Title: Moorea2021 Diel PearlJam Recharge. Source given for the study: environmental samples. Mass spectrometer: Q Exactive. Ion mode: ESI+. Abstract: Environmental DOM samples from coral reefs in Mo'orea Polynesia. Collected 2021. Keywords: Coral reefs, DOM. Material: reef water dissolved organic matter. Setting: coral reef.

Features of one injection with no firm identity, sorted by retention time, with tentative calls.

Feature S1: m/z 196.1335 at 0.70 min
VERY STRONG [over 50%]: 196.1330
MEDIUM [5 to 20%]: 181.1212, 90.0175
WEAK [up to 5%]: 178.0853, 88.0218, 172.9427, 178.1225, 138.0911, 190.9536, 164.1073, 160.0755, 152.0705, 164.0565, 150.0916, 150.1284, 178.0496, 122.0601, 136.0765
Best ion formula, uncertain: C11H18NO2+.

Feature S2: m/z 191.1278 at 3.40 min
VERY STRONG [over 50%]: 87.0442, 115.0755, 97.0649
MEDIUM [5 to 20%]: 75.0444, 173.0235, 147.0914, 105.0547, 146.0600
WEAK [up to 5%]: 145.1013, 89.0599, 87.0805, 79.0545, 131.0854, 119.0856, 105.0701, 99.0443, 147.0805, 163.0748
Formula candidates: C9H19O4+, score 0.75. The first would be C9H18O4 as [M+H]+. Under C9H19O4+: assigned ions: 115.0755 C6H11O2+, 105.0547 C4H9O3+, 97.0649 C6H9O+, 89.0599 C4H9O2+, 87.0805 C5H11O+, 87.0442 C4H7O2+, 75.0444 C3H7O2+. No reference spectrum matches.

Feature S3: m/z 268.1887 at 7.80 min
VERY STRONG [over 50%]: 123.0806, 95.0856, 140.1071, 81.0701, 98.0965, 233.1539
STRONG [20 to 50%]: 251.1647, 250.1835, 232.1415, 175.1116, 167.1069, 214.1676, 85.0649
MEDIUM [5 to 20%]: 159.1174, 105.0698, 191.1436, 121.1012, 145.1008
Small ions: 105.0698 C8H9+, 98.0965 C6H12N+, 85.0649 C5H9O+. No formula scored well. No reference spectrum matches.

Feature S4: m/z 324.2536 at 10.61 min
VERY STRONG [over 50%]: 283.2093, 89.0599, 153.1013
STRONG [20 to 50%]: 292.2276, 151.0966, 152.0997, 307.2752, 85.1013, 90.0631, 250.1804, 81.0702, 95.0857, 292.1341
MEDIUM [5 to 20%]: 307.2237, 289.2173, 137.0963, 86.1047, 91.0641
Best ion formula, uncertain: C19H34NO3+.

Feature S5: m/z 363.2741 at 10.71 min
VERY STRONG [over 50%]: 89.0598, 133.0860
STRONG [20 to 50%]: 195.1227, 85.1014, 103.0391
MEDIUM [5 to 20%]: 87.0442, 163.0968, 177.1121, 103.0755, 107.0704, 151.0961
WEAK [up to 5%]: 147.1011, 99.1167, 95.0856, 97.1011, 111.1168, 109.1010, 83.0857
C19H39O6+; most likely C19H38O6 as [M+H]+. No structure assigned.
Peak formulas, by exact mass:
  85.1014 C6H13+
  87.0442 C4H7O2+
  89.0598 C4H9O2+
  95.0856 C7H11+
  99.1167 C7H15+
  103.0391 C4H7O3+
  103.0755 C5H11O2+
  107.0704 C4H11O3+
  133.0860 C6H13O3+
  147.1011 C7H15O3+
  151.0961 C6H15O4+
  163.0968 C7H15O4+
  177.1121 C8H17O4+
  195.1227 C8H19O5+

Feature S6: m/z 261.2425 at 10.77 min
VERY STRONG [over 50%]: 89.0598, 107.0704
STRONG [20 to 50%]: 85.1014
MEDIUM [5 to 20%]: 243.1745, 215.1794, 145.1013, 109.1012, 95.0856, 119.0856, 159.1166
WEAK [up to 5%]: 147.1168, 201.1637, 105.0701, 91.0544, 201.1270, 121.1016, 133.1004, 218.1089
[M+H]+ of C15H32O3; a weak lead is 2-(2-undecoxyethoxy)ethanol, CCCCCCCCCCCOCCOCCO or something close to it. Likely class: Organooxygen compounds.
Peak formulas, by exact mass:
  85.1014 C6H13+
  95.0856 C7H11+
  107.0704 C4H11O3+
  109.1012 C8H13+
Structure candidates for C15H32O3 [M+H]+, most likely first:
  2-(2-undecoxyethoxy)ethanol, CCCCCCCCCCCOCCOCCO, p=69%
  something else, p=31%

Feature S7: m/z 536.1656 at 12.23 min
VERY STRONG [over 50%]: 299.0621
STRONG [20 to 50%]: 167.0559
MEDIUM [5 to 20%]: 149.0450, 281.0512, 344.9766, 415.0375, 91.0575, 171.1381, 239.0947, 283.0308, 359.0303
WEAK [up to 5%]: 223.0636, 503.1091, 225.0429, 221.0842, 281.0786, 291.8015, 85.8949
Small ions: 171.1381 C10H19O2+, 149.0450 C5H9O5+. No formula scored well. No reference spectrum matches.
